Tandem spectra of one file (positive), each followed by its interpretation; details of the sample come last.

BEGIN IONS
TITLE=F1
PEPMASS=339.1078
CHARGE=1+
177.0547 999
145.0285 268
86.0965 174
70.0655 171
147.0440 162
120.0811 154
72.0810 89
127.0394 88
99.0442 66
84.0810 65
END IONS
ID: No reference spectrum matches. Candidate ion formulas, none certain: C17H15N4O4+ (score 0.13, explains 93%). Mass differences fit C6H10O5 to 177.0547. Low-mass fragments fit 127.0394 C6H7O3+, 120.0811 C8H10N+, 99.0442 C5H7O2+, 86.0965 C5H12N+, 84.0810 C5H10N+, 72.0810 C4H10N+, 70.0655 C4H8N+. Commonly read as 120.0811 (phenylalanine immonium), 86.0965 (leucine or isoleucine immonium), 70.0655 (proline immonium), though other structures fit. Observed at 2.4 min.

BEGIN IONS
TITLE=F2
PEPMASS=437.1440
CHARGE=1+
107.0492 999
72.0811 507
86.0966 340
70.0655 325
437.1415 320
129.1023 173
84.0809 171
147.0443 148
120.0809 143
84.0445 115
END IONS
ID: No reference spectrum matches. No confident formula. Low-mass fragments fit 120.0809 C8H10N+, 107.0492 C7H7O+, 86.0966 C5H12N+, 84.0809 C5H10N+, 84.0445 C4H6NO+, 72.0811 C4H10N+, 70.0655 C4H8N+. Commonly read as 86.0966 (leucine or isoleucine immonium), 84.0809 (lysine or pipecolate immonium), 70.0655 (proline immonium), though other structures fit. Observed at 2.4 min.

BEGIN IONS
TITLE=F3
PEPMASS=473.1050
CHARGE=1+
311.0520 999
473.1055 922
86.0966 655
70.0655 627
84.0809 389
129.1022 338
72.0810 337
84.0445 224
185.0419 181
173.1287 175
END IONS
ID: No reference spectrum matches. No confident formula. Mass differences fit C6H10O5 to 311.0520. Low-mass fragments fit 86.0966 C5H12N+, 84.0809 C5H10N+, 84.0445 C4H6NO+, 72.0810 C4H10N+, 70.0655 C4H8N+. Commonly read as 86.0966 (leucine or isoleucine immonium), 84.0809 (lysine or pipecolate immonium), 84.0445 (glutamate or glutamine fragment), though other structures fit. Observed at 2.4 min.

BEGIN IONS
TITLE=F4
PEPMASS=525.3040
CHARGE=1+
155.0816 999 C7H11N2O2+
127.0866 922 C6H11N2O+
70.0654 796 C4H8N+
215.1393 780 C10H19N2O3+
272.1604 351 C12H22N3O4+
72.0811 258 C4H10N+
525.3047 236 precursor
86.0965 142 C5H12N+
169.1335 136 C9H17N2O+
236.1397 135 C12H18N3O2+
END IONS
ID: Tentative composition C24H41N6O7+. (p = 0.72). Observed at 2.4 min.

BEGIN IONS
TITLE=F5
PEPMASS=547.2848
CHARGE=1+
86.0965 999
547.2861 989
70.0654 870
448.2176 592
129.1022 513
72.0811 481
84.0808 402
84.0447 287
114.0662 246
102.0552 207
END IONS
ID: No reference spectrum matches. No confident formula. Low-mass fragments fit 114.0662 C4H8N3O+, 102.0552 C4H8NO2+, 86.0965 C5H12N+, 84.0808 C5H10N+, 84.0447 C4H6NO+, 72.0811 C4H10N+, 70.0654 C4H8N+. Commonly read as 86.0965 (leucine or isoleucine immonium), 84.0808 (lysine or pipecolate immonium), 84.0447 (glutamate or glutamine fragment), though other structures fit. Observed at 2.4 min.

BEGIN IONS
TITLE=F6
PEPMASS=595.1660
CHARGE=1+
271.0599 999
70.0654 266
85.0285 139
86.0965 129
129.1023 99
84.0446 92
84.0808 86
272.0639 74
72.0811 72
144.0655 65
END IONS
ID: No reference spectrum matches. No confident formula. Mass differences fit C12H20O10 to 271.0599. Low-mass fragments fit 144.0655 C6H10NO3+, 86.0965 C5H12N+, 85.0285 C4H5O2+, 84.0808 C5H10N+, 84.0446 C4H6NO+, 72.0811 C4H10N+, 70.0654 C4H8N+. Commonly read as 70.0654 (proline immonium), though other structures fit. Observed at 2.4 min.

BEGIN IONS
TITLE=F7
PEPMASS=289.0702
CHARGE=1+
243.0652 999 C14H11O4+ (CH2O2 lost)
215.0704 582 C13H11O3+ (C2H2O3 lost)
149.0234 574 C8H5O3+
271.0598 333 C15H11O5+ (H2O lost)
244.0685 81
107.0492 80 C7H7O+
153.0183 56 C7H5O4+
216.0738 42
272.0634 31
150.0268 25
END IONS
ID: [M+H]+ of C15H12O6, probably Dihydrokaempferol, O=C1c2c(O)cc(O)cc2OC(c2ccc(O)cc2)C1O. Class: Flavonoids. (p = 0.73). Observed at 2.4 min.
Possible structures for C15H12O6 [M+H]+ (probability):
Dihydrokaempferol, O=C1c2c(O)cc(O)cc2OC(c2ccc(O)cc2)C1O: 0.73
not listed: 0.27

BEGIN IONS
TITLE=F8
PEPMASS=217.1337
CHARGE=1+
217.1338 999 precursor
190.1342 503
202.1101 409 C12H14N2O+•
199.1232 329 C13H15N2+ (H2O lost)
86.0965 92 C5H12N+
95.0604 90 C5H7N2+
95.0494 48 C6H7O+
120.0806 44 C8H10N+ (C5H7NO lost)
172.0756 37 C11H10NO+ (C2H7N lost)
108.0811 32 C7H10N+
END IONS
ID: Tentative composition C13H17N2O+. (p = 0.71). Observed at 2.5 min.
